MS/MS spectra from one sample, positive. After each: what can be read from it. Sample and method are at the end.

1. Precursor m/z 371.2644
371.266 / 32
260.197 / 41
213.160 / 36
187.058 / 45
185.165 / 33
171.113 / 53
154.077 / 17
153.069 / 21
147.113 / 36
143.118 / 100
Ion formula probably C23H35N2O2+. A better scan would help confirm this. Elutes at 349 s.

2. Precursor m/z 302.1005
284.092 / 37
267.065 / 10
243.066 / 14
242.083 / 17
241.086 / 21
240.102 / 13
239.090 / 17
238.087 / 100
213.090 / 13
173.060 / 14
Reads as metal adduct ion. Elutes at 355 s.

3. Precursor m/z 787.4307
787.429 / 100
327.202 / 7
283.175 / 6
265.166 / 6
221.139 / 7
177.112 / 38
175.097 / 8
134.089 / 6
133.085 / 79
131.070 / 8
Ion formula probably C36H67O18+. Elutes at 373 s.

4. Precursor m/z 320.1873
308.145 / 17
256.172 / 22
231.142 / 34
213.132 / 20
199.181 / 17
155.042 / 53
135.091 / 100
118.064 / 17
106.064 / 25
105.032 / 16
Neutral losses: CH2O2 + H2O to 256.172. Ion formula probably C15H30NO4S+. A better scan would help confirm this. Some main peaks are unassigned, so the spectrum may be mixed. Elutes at 388 s.

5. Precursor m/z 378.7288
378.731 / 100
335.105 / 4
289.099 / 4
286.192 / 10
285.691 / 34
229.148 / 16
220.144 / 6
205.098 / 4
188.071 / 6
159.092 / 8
No annotation. Elutes at 349 s.

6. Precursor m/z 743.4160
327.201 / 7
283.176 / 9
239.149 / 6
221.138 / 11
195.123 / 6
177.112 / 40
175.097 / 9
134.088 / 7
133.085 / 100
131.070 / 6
Ranked ion formulas (unconfirmed): C38H63O14+ (92% of fragment height). Elutes at 367 s.

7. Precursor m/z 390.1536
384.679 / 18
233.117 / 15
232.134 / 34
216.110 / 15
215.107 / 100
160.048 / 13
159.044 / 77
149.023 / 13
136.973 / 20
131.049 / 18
Tentatively AI-77-F, CC(C)CC(NC(=O)C(O)C1C=CC(=O)O1)C1Cc2cccc(O)c2C(=O)O1 (C20H23NO7, [M+H]+). Elutes at 391 s.
Structure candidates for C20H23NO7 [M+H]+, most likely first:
- AI-77-F, CC(C)CC(NC(=O)C(O)C1C=CC(=O)O1)C1Cc2cccc(O)c2C(=O)O1 0.50
- none of these 0.50

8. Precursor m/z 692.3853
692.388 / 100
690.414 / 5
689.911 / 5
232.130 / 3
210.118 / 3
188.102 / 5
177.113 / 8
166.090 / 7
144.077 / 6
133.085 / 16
Unassigned. Elutes at 382 s.

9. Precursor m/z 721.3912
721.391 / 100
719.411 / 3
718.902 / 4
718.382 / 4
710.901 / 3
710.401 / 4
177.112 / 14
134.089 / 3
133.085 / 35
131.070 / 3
Ranked ion formulas (unconfirmed): C42H57O10+ (72% of fragment height); C35H61O15+ (72% of fragment height). Elutes at 361 s.

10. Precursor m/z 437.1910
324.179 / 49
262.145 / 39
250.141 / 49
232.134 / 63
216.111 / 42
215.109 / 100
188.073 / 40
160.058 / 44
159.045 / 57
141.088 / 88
Unknown. Elutes at 385 s.

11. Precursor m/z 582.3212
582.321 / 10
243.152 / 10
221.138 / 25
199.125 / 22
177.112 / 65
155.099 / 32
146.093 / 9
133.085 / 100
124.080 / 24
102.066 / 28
Ion formula probably C24H53ClNO12+. Elutes at 369 s.
Structure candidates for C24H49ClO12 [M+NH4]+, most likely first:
- OCCOCCOCCOCCOCCOCCOCCOCCOCCOCCOCCOCCCl 0.50
- none of these 0.50

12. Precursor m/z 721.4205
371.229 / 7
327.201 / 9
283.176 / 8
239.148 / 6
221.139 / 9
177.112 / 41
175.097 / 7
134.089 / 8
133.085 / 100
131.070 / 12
Unknown. Elutes at 365 s.

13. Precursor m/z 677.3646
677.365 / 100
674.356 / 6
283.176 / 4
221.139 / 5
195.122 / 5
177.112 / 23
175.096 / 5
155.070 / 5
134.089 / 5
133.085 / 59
Ranked ion formulas (unconfirmed): C40H53O9+ (83% of fragment height). Elutes at 355 s.

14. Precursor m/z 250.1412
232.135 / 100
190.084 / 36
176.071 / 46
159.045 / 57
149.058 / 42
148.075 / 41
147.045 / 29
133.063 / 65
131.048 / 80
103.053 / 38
Ion formula probably C14H20NO3+. Elutes at 345 s.

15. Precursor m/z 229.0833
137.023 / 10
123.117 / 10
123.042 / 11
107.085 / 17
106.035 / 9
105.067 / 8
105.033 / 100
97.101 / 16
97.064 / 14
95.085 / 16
Ion formula probably C14H13O3+. Elutes at 387 s.
Structure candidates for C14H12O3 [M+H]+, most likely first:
- Benzilic acid, O=C(O)C(O)(c1ccccc1)c1ccccc1 0.25
- 2-Methoxyphenyl benzoate, COc1ccccc1OC(=O)c1ccccc1 0.04
- none of these 0.71

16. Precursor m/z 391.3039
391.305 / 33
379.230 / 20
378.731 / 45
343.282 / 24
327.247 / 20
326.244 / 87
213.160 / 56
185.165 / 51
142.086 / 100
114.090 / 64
Ranked ion formulas (unconfirmed): C22H39N4O2+ (68% of fragment height). Elutes at 343 s.

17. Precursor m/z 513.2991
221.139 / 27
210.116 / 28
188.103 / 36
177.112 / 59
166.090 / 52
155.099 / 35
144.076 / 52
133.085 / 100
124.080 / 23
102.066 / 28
[M+Na]+ of C26H42N4O5; a weak lead is CC(C)CC(N)C(=O)NC(CC(C)C)C(=O)NC(C(=O)NC(Cc1ccccc1)C(=O)O)C(C)C or something close to it. This ion alone may not settle the call. Elutes at 392 s.

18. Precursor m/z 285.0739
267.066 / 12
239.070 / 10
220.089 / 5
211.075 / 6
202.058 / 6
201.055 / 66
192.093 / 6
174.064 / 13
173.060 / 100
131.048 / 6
Neutral losses: H2O to 267.066, CH2O2 to 239.070. Elutes at 376 s.

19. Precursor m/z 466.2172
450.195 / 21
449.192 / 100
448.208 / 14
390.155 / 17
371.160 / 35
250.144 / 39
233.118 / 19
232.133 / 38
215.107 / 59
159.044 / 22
Neutral losses: NH3 to 449.192, H2O to 448.208. [M+NH4]+ of C22H28N2O8; a weak lead is CC(=O)NC1CC(=O)OC1C(O)C(=O)NC(CC(C)C)C1Cc2cccc(O)c2C(=O)O1 or something close to it. Elutes at 386 s.
Structure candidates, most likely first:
- CC(=O)NC1CC(=O)OC1C(O)C(=O)NC(CC(C)C)C1Cc2cccc(O)c2C(=O)O1 as [M+NH4]+ 0.38
- CC(=O)NC(CC(N)=O)C(O)C(O)C(=O)NC(CC(C)C)C1Cc2cccc(O)c2C(=O)O1 as [M+H]+ 0.14
- none of these 0.48

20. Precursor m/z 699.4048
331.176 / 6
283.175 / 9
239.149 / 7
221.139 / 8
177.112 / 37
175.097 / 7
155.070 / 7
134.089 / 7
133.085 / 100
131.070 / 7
Ranked ion formulas (unconfirmed): C40H59O10+ (96% of fragment height). Elutes at 360 s.

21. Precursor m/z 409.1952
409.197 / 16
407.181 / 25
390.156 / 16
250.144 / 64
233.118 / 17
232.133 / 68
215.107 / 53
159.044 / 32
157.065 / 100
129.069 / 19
Likely formula C20H28N2O7 ([M+H]+, ion C20H29N2O7+). A better scan would help confirm this. Elutes at 359 s.

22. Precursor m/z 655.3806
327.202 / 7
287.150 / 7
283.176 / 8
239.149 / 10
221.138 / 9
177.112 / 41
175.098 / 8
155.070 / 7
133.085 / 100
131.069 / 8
Ranked ion formulas (unconfirmed): C38H55O9+ (93% of fragment height). Elutes at 354 s.

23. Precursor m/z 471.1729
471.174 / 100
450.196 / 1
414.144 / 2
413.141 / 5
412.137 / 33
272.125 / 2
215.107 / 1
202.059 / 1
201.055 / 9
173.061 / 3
Tentatively CC(=O)NC1CC(=O)OC1C(O)C(=O)NC(CC(C)C)C1Cc2cccc(O)c2C(=O)O1 (C22H28N2O8, [M+Na]+). Elutes at 414 s.
Structure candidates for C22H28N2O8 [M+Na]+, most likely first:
- CC(=O)NC1CC(=O)OC1C(O)C(=O)NC(CC(C)C)C1Cc2cccc(O)c2C(=O)O1 0.64
- none of these 0.36

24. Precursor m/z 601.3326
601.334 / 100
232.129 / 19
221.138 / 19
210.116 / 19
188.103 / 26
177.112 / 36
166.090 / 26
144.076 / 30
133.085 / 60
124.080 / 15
Ranked ion formulas (unconfirmed): C27H54O12P+ (90% of fragment height). Elutes at 403 s.

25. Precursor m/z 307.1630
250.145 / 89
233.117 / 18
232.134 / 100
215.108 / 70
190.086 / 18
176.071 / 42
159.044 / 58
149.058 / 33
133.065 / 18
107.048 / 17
Neutral losses: C2H5NO2 to 232.134. Ranked ion formulas (unconfirmed): C16H23N2O4+ (93% of fragment height). Elutes at 345 s.

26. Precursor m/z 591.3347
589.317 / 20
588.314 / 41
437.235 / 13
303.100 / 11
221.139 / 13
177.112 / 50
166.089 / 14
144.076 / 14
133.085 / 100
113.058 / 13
Ranked ion formulas (unconfirmed): C29H51O12+ (84% of fragment height). Elutes at 383 s.

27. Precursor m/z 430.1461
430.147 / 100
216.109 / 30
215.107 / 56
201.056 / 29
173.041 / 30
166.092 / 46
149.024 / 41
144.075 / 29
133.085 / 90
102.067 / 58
Likely formula C20H25NO8 ([M+Na]+, ion C20H25NNaO8+). This ion alone may not settle the call. Elutes at 394 s.

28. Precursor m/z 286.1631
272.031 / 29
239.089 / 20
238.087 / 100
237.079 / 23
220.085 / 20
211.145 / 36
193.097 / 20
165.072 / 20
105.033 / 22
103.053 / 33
Ion formula probably C14H24NO5+. This ion alone may not settle the call. Some main peaks are unassigned, so the spectrum may be mixed. Elutes at 390 s.

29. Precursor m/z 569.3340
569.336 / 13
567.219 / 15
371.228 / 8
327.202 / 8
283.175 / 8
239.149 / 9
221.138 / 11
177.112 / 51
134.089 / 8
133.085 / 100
Ion formula probably C31H45N4O6+. This ion alone may not settle the call. Elutes at 381 s.

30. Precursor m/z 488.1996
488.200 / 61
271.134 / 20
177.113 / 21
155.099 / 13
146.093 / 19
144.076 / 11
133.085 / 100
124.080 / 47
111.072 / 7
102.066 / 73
Likely formula C22H31N3O8 ([M+Na]+, ion C22H31N3NaO8+). This ion alone may not settle the call. Elutes at 388 s.

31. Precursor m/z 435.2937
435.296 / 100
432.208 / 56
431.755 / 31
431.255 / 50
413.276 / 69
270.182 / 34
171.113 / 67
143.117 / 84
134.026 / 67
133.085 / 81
No annotation. Elutes at 356 s.

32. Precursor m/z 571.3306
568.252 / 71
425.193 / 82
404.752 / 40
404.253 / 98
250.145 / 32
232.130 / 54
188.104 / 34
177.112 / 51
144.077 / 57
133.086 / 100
Not annotated. Elutes at 369 s.

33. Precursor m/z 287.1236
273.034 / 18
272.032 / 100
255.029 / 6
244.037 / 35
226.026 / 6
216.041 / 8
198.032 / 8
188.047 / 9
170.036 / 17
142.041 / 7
Reads as metal adduct ion. Elutes at 410 s.

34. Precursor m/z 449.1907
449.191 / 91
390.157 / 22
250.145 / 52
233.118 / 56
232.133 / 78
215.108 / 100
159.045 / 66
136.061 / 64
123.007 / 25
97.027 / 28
[M+H]+ of C22H28N2O8; a weak lead is CC(=O)NC1CC(=O)OC1C(O)C(=O)NC(CC(C)C)C1Cc2cccc(O)c2C(=O)O1 or something close to it. Elutes at 397 s.
Structure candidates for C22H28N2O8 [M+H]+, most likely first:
- CC(=O)NC1CC(=O)OC1C(O)C(=O)NC(CC(C)C)C1Cc2cccc(O)c2C(=O)O1 0.42
- none of these 0.58

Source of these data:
Sample origin: Photorhabdus or Xenorhabdus
Instrument: impact
Preparation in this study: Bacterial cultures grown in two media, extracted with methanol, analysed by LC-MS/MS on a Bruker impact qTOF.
Extract: methanol
Method: Bruker impact qTOF LC-MS/MS
Material: bacterial culture extract
Data set: PhotoXeno Thai screen
